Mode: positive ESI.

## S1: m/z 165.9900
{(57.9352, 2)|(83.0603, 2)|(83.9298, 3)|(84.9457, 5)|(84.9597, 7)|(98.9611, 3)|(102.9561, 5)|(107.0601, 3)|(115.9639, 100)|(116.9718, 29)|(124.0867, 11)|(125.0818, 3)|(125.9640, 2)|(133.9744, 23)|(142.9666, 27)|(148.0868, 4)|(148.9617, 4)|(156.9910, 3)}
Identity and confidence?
Reads as inorganic or metal-containing ion. Estimated probability 0.80. tR 474 s.

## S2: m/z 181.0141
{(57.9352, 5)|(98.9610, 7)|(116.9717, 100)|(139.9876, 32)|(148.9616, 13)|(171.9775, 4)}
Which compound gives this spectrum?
Reads as inorganic or metal-containing ion. Estimated probability 0.80. tR 476 s.

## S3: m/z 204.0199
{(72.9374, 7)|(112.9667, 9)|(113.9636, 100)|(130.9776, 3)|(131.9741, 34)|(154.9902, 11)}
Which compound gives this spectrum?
Reads as inorganic or metal-containing ion. Estimated probability 0.80. tR 476 s.

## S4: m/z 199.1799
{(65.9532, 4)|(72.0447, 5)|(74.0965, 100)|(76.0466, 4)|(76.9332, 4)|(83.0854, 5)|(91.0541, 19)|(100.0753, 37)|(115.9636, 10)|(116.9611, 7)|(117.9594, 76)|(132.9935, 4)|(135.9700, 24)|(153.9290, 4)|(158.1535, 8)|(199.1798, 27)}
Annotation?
C11H23N2O+; most likely C11H22N2O as [M+H]+. No structure assigned. Likely class: Organic carbonic acids and derivatives. Estimated probability 0.76. tR 476 s.
Peak assignments: 199.1798 C11H23N2O+ precursor; 158.1535 C9H20NO+ (C2H3N lost); 100.0753 C5H10NO+ (C6H13N lost); 91.0541 C7H7+; 83.0854 C6H11+; 74.0965 C4H12N+; 72.0447 C3H6NO+
Chance of each structure for C11H22N2O [M+H]+: 3-cyclohexyl-1,1-diethylurea, CCN(CC)C(=O)NC1CCCCC1, p=0.49; not listed, p=0.51

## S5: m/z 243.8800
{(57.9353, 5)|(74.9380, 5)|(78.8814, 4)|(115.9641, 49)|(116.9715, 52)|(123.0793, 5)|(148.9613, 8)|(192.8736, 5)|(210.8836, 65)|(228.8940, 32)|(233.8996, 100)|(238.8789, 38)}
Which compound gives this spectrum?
Reads as inorganic or metal-containing ion. Estimated probability 0.80. tR 480 s.

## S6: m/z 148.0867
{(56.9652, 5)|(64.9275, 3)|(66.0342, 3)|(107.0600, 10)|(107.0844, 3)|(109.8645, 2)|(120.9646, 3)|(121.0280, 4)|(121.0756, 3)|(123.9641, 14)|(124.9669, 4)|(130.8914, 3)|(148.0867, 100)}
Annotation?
Best ion formula, uncertain: C8H10N3+. tR 481 s.

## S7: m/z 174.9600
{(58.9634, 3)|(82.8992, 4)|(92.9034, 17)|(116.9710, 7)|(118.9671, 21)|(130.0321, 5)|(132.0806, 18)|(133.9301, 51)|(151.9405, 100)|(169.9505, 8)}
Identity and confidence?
Reads as inorganic or metal-containing ion. Estimated probability 0.80. tR 481 s.

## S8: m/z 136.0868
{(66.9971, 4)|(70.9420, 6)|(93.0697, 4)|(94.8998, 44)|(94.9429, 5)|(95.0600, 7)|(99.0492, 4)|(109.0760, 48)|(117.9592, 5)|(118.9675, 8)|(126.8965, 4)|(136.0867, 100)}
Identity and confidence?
Ion formula C7H10N3+; adduct and structure open. tR 482 s.

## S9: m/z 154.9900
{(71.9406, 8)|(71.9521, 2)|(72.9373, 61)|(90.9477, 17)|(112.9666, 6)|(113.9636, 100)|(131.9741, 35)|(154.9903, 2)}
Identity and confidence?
Reads as inorganic or metal-containing ion. Estimated probability 0.80. tR 483 s.

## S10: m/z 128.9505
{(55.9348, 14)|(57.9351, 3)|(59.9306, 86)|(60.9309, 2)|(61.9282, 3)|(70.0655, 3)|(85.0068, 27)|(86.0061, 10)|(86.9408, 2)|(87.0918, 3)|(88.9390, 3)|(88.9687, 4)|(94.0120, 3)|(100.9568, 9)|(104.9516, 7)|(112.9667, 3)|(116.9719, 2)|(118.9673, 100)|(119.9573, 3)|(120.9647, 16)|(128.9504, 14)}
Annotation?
Reads as inorganic or metal-containing ion. Estimated probability 0.80. tR 485 s.

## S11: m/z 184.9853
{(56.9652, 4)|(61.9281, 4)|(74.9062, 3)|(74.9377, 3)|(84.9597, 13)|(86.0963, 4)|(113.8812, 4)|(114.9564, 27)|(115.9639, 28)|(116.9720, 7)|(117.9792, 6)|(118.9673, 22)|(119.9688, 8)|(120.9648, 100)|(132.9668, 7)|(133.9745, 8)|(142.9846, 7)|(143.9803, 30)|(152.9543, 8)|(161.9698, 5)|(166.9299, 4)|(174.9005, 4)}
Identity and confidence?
Reads as inorganic or metal-containing ion. Estimated probability 0.80. tR 487 s.

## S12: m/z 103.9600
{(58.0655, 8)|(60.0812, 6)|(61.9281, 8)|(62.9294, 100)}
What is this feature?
Reads as inorganic or metal-containing ion. This scan alone may not settle the call. Estimated probability 0.78. tR 488 s.

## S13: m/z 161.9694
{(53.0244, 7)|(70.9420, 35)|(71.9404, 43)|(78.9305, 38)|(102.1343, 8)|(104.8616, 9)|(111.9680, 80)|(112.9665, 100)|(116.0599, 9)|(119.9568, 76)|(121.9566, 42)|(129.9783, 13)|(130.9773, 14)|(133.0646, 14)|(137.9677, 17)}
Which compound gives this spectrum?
Reads as inorganic or metal-containing ion. Estimated probability 0.80. tR 488 s.

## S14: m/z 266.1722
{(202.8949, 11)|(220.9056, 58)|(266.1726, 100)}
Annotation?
Reads as inorganic or metal-containing ion. This scan alone may not settle the call. Estimated probability 0.78. tR 489 s.

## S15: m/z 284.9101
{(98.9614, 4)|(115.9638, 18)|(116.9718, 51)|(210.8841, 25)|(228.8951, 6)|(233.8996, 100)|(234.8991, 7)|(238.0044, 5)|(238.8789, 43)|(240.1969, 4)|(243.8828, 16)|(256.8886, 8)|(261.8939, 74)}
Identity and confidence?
Reads as inorganic or metal-containing ion. Estimated probability 0.80. tR 490 s.

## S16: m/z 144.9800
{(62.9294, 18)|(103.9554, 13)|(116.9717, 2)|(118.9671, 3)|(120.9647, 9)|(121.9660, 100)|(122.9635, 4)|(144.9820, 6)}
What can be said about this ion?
Reads as inorganic or metal-containing ion. Estimated probability 0.80. tR 491 s.

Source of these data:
Organism or sample type: Mus musculus
Acquired on: Q Exactive
Preparation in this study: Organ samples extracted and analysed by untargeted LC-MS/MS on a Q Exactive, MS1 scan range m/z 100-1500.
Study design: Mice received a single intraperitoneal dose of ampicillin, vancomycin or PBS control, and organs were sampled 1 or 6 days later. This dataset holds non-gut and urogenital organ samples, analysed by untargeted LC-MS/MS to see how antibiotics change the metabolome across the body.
This injection: sex: female; material: brain
Data set: ABX 3D Mouse Plates 22-28
